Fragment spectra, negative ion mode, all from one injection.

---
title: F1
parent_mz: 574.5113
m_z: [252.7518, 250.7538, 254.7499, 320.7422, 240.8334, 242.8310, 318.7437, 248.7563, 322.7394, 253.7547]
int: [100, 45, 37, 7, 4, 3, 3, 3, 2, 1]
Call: Likely inorganic or metal-containing ion. Eluted at 6.3 min.

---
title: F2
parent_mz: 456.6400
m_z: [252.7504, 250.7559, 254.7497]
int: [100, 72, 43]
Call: Likely inorganic or metal-containing ion. This scan alone may not settle the call. Eluted at 6.3 min.

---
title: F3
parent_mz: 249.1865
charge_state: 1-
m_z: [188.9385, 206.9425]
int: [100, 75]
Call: Composition C16H25O2-; not identified further. Possibly formed in the source. Some main peaks are unassigned, so the spectrum may be mixed. Eluted at 7.5 min.

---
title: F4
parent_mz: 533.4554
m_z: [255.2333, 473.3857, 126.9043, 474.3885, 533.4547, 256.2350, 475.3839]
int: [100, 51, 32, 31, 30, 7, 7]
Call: Composition C32H62NaO4-; not identified further. This ion alone may not settle the call. The spectrum may be mixed. Eluted at 9.1 min.

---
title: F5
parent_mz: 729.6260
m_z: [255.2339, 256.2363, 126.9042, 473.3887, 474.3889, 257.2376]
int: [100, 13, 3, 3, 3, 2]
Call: Tentative formulas, best first: C43H85O8- 0.50. Eluted at 9.1 min.

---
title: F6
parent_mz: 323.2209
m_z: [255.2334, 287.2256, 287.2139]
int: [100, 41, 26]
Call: Composition C17H32NaO4-; not identified further. This ion alone may not settle the call. Eluted at 9.2 min.
Assigned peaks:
- 255.2334 C16H31O2-

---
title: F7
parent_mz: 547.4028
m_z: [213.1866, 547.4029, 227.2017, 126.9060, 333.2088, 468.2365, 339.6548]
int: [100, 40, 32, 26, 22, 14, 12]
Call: Tentative formulas, best first: C34H51N4O2- 0.17. Eluted at 9.6 min.

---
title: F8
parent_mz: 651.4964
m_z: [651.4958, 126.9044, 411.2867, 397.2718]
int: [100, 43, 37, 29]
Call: Best ion formula, uncertain: C37H67N2O7-. Eluted at 9.9 min.
Chance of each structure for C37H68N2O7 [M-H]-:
- CC(C)CCCCCCCC=CCCC(=O)OC(CCCCCCCCCCCC(C)C)CC(=O)NCC(=O)NC(CO)C(=O)O (36%)
- CCCCCC=CCCCCCCCC(=O)OC(CCCCCCCC)CCCCCCCC(=O)NCC(=O)NC(CO)C(=O)O (10%)
- CCCCCCC=CCCCCCCCC(=O)OC(CCCCCCCC)CCCCCCC(=O)NCC(=O)NC(CO)C(=O)O (3%)
- other (51%)
Assigned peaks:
- 651.4958 precursor
- 411.2867 C22H39N2O5-
- 397.2718 C21H37N2O5-

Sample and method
Organism: Asparagopsis taxiformis
Mass spectrometer: Bruker timsTOF
Preparation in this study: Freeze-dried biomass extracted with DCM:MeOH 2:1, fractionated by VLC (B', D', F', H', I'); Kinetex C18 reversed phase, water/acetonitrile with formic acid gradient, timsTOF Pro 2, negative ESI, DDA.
This injection: material: gametophyte thalli; sampling year: 2021; extract: crude extract; time: Summer; fractiontype: Crude
Study: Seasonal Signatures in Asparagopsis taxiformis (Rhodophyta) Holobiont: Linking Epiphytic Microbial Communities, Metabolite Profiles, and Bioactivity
